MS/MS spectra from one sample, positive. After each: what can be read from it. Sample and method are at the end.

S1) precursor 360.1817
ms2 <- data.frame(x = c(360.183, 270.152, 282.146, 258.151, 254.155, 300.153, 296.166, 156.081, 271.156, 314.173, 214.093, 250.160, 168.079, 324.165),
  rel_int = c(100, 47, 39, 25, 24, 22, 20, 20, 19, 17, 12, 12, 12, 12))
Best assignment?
Tentative composition C20H26NO5+. This scan alone may not settle the call. (p = 0.78). Observed at 252 s.
Fragment ions: 156.081: C11H10N+; 168.079: C12H10N+; 250.160: C18H20N+; 254.155: C17H20NO+; 258.151: C16H20NO2+; 270.152: C17H20NO2+ loss of C3H6O3; 282.146: C18H20NO2+ loss of C2H6O3; 296.166: C19H22NO2+ loss of CH2O2 + H2O; 314.173: C19H24NO3+ loss of CH2O2; 360.183: precursor

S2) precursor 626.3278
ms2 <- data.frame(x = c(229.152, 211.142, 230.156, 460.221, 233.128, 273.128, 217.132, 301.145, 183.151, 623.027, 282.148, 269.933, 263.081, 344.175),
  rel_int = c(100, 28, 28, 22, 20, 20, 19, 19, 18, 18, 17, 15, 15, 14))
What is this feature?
Ion C31H44N7O7+, likely [M+H]+ of C31H43N7O7; structure open. Class: Carboxylic acids and derivatives. This scan alone may not settle the call. (p = 0.90). Observed at 252 s.
Fragment ions: 183.151: C10H19N2O+; 217.132: C13H17N2O+; 229.152: C11H21N2O3+; 233.128: C13H17N2O2+; 263.081: C16H11N2O2+

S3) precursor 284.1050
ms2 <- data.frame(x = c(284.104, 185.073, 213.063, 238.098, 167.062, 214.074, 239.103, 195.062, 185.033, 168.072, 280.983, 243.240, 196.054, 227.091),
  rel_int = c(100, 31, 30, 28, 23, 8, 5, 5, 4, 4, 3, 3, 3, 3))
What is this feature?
Tentative composition C15H14N3O3+. This scan alone may not settle the call. Observed at 255 s.

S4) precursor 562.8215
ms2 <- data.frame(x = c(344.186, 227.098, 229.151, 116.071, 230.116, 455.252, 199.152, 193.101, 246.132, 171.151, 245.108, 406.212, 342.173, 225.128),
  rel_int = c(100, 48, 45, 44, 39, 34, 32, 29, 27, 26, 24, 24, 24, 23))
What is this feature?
By mass alone: 116.071 C5H10NO2+. No confident formula. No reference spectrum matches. Observed at 256 s.

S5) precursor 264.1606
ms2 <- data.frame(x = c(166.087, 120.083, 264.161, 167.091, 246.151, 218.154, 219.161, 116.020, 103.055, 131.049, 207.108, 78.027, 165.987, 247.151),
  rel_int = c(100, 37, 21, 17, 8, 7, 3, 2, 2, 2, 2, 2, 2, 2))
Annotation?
Tentatively Phe-C6:0, CCCCCC(=O)NC(Cc1ccccc1)C(=O)O or a related isomer (C15H21NO3, [M+H]+). This scan alone may not settle the call. (p = 0.58). Observed at 257 s.
Ranked candidates for C15H21NO3 [M+H]+: Phe-C6:0, CCCCCC(=O)NC(Cc1ccccc1)C(=O)O (37%); 2-(4-methylpentanoylamino)-3-phenylpropanoic acid, CC(C)CCC(=O)NC(Cc1ccccc1)C(=O)O (12%); not listed (51%)
Fragment ions: 166.087: C9H12NO2+ loss of C6H10O; 218.154: C14H20NO+ loss of CH2O2; 246.151: C15H20NO2+ loss of H2O; 264.161: precursor

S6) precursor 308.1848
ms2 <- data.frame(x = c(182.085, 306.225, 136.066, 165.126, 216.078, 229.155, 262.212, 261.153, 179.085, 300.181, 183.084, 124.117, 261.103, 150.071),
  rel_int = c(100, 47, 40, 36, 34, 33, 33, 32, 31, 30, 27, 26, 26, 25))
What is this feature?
The ion is C17H26NO4+. This scan alone may not settle the call. Some main peaks are unassigned, so the spectrum may be mixed. Observed at 257 s.

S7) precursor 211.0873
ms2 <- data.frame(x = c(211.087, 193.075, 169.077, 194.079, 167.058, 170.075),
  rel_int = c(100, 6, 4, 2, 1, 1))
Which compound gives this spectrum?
[M+H]+ of C13H10N2O, probably 1-acetyl beta carboline, CC(=O)c1nccc2c1[nH]c1ccccc12. (p = 0.72). Observed at 258 s.
Ranked candidates for C13H10N2O [M+H]+: 1-acetyl beta carboline, CC(=O)c1nccc2c1[nH]c1ccccc12 (72%); 1-(3H-benzo[e]benzimidazol-2-yl)ethanone, CC(=O)c1nc2c(ccc3ccccc32)[nH]1 (5%); not listed (23%)
Fragment ions: 169.077: C11H9N2+ loss of C2H2O; 193.075: C13H9N2+ loss of H2O; 211.087: precursor

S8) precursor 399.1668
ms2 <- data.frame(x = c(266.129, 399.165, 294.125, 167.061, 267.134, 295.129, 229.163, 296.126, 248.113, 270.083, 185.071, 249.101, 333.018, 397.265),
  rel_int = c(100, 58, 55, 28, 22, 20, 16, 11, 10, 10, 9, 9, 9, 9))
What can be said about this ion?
Ion C20H23N4O5+, likely [M+H]+ of C20H22N4O5; structure open. This scan alone may not settle the call. (p = 0.88). Observed at 258 s.
Ranked candidates for C20H22N4O5 [M+H]+: CC(C)C(NC(=O)c1cc2c(cn1)[nH]c1ccccc12)C(=O)NC(CO)C(=O)O (in silico) (18%); not listed (82%)
Fragment ions: 167.061: C11H7N2+; 185.071: C11H9N2O+; 249.101: C16H13N2O+; 266.129: C16H16N3O+; 294.125: C17H16N3O2+; 399.165: precursor

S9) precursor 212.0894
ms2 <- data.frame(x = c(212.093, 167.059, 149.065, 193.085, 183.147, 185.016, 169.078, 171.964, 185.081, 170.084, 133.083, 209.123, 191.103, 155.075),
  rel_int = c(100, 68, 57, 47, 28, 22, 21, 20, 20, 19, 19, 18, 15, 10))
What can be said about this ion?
Tentative composition C13H11N2O+. The selected precursor is its M+1 isotope peak. Observed at 260 s.

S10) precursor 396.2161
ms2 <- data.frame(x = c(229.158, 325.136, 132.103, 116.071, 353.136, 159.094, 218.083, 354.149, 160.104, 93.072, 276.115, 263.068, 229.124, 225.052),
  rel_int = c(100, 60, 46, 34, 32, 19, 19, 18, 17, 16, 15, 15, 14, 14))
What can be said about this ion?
By mass alone: 116.071 C5H10NO2+, 93.072 C7H9+. No confident formula. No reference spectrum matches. Observed at 262 s.

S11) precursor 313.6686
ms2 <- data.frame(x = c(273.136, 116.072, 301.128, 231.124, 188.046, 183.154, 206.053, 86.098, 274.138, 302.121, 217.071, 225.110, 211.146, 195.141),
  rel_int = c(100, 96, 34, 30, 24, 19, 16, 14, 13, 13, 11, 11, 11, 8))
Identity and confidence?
By mass alone: 86.098 C5H12N+. No confident formula. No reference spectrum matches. Observed at 264 s.

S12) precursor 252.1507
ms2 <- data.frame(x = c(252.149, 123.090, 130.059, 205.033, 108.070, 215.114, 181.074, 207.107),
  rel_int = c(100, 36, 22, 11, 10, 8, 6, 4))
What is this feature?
The ion is C16H18N3+. This scan alone may not settle the call. Observed at 264 s.

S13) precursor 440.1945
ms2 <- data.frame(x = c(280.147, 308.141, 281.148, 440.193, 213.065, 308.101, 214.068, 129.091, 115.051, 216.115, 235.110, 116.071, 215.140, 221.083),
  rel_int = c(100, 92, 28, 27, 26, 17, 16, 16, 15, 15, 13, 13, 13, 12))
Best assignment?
Ion C22H26N5O5+, likely [M+H]+ of C22H25N5O5; structure open. This scan alone may not settle the call. (p = 0.73). Observed at 267 s.
Ranked candidates for C22H25N5O5 [M+H]+: CC(C)CC(NC(=O)c1cc2c(cn1)[nH]c1ccccc12)C(=O)NC(CC(N)=O)C(=O)O (in silico) (13%); not listed (87%)
Fragment ions: 115.051: C4H7N2O2+; 116.071: C5H10NO2+; 129.091: C7H13O2+; 213.065: C12H9N2O2+; 215.140: C10H19N2O3+; 280.147: C17H18N3O+; 308.141: C18H18N3O2+; 440.193: precursor

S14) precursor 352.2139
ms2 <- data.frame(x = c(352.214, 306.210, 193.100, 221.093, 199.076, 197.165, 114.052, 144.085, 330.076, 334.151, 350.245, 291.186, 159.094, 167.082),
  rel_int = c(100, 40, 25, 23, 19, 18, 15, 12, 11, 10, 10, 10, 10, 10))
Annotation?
Precursor loses CH2O2 to 306.210. No confident formula. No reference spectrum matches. Observed at 268 s.

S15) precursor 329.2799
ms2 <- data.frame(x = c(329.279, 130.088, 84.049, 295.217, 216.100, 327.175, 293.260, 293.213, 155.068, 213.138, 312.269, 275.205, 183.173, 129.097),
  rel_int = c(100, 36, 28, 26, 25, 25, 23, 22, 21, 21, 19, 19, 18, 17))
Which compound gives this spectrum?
Tentative composition C18H37N2O3+. This scan alone may not settle the call. Some main peaks are unassigned, so the spectrum may be mixed. Observed at 269 s.

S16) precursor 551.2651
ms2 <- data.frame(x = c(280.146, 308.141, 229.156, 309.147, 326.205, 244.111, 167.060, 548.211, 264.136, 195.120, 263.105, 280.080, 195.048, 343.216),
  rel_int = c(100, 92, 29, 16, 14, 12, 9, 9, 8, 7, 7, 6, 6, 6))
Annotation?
Ion C28H35N6O6+, likely [M+H]+ of C28H34N6O6; structure open. Class: Carboxylic acids and derivatives. This scan alone may not settle the call. (p = 0.82). Observed at 271 s.
Fragment ions: 167.060: C11H7N2+; 244.111: C18H14N+; 280.146: C17H18N3O+

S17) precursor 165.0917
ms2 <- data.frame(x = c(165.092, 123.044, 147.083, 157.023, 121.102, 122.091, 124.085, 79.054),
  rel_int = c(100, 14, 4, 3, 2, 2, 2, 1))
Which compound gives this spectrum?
Ion C10H13O2+, likely [M+H]+ of C10H12O2; structure open. (p = 0.88). Observed at 272 s.
Ranked candidates for C10H12O2 [M+H]+: Propyl benzoate, CCCOC(=O)c1ccccc1 (34%); Isopropyl benzoate, CC(C)OC(=O)c1ccccc1 (4%); 3,4,6,7-tetrahydro-2H-1-benzoxepin-5-one, O=C1CCCOC2=C1CCC=C2 (3%); not listed (59%)
Fragment ions: 121.102: C9H13+ loss of CO2; 123.044: C7H7O2+ loss of C3H6; 165.092: precursor

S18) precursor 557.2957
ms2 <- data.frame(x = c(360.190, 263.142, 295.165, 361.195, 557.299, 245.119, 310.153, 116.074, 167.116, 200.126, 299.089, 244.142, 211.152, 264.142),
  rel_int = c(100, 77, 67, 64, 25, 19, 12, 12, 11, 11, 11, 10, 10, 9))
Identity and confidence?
Ion C29H41N4O7+, likely [M+H]+ of C29H40N4O7; structure open. This scan alone may not settle the call. (p = 0.75). Observed at 272 s.
Fragment ions: 167.116: C9H15N2O+; 245.119: C15H17O3+; 263.142: C19H19O+; 264.142: C11H22NO6+; 295.165: C15H23N2O4+; 310.153: C18H20N3O2+; 360.190: C19H26N3O4+; 557.299: precursor

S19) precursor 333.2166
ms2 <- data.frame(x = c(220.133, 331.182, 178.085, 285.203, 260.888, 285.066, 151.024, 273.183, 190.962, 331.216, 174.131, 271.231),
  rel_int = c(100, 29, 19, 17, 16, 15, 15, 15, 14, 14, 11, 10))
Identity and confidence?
Ranked ion formulas (unconfirmed): C19H29N2O3+ (40% of fragment height). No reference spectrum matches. Observed at 272 s.

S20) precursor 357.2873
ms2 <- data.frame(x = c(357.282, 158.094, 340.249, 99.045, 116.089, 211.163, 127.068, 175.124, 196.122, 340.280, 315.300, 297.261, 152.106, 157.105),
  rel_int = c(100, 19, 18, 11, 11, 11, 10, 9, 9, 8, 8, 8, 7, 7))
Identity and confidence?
Tentative composition C18H37N4O3+. This scan alone may not settle the call. Observed at 274 s.

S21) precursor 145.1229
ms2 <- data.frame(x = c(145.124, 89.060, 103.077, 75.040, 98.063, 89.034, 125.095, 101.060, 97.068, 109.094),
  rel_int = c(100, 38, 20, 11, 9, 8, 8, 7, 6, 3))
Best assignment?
Precursor loses C3H6 to 103.077, C4H8 to 89.060. By mass alone: 103.077 C5H11O2+, 89.060 C4H9O2+. Commonly read as 89.060 (polyethylene glycol unit), though other structures fit. Ranked ion formulas (unconfirmed): C8H17O2+ (55% of fragment height). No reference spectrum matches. Observed at 276 s.

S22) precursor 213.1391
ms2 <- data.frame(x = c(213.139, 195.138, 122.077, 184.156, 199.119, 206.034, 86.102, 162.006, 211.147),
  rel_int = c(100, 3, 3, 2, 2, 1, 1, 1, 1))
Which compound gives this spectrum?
Tentative composition C14H17N2+. This scan alone may not settle the call. Observed at 279 s.

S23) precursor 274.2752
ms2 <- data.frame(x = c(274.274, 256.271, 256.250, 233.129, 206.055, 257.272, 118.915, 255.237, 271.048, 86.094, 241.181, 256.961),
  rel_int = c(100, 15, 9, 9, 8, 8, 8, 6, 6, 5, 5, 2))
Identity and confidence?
Tentative composition C16H36NO2+. This scan alone may not settle the call. Observed at 283 s.

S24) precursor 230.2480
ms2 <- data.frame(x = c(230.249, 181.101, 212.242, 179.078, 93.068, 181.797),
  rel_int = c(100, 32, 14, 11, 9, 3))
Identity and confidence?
Tentative composition C14H32NO+. Observed at 283 s.

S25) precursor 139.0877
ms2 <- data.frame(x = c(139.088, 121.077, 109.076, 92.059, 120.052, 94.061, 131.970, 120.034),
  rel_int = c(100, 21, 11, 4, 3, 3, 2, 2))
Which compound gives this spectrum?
Ion C7H11N2O+, likely [M+H]+ of C7H10N2O; structure open. This scan alone may not settle the call. (p = 0.82). Observed at 286 s.
Fragment ions: 109.076: C6H9N2+ loss of CH2O; 121.077: C7H9N2+ loss of H2O; 139.088: precursor

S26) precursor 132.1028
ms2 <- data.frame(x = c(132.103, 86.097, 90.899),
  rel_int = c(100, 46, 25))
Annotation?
Tentatively Leucine, CC(C)CC(N)C(=O)O or a related isomer (C6H13NO2, [M+H]+). Class: Carboxylic acids and derivatives. This scan alone may not settle the call. (p = 0.52). Observed at 287 s.
Ranked candidates for C6H13NO2 [M+H]+: Leucine, CC(C)CC(N)C(=O)O (52%); Isoleucine, CCC(C)C(N)C(=O)O (5%); not listed (43%)
Fragment ions: 86.097: C5H12N+ loss of CH2O2; 132.103: precursor

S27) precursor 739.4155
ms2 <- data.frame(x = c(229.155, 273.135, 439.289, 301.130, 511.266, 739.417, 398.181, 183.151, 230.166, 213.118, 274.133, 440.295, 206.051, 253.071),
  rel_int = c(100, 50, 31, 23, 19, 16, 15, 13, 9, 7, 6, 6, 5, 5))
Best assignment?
Ion C37H55N8O8+, likely [M+H]+ of C37H54N8O8; structure open. (p = 0.78). Observed at 288 s.
Fragment ions: 183.151: C10H19N2O+; 229.155: C11H21N2O3+; 230.166: C14H20N3+; 739.417: precursor

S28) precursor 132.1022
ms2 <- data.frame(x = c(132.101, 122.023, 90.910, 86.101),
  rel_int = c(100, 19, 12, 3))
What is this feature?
Tentative composition C6H14NO2+. Observed at 290 s.

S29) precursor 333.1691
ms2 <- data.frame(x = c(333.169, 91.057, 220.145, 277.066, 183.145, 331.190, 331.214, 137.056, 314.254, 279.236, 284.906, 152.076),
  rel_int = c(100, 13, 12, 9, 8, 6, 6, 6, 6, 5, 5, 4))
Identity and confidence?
Tentative composition C17H26NaO5+. This ion alone may not settle the call. Observed at 292 s.

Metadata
Organism: Staphylococcus capitis
MS platform: maXis
Study design: Staphylococcus strains isolated from healthy human skin were cultured and their extracts analysed by LC-MS/MS. The data were used to find non-ribosomal peptides (e.g. lugdunin) by matching spectra to genomes. Some extracts were cleaned with a phospholipid removal kit and others were not.
Sample metadata: medium: Tryptic Soy Broth; extract: methanol; setting: healthy human skin isolate; material: bacterial culture supernatant extract
Dataset: Staphylococcus healthy skin isolates
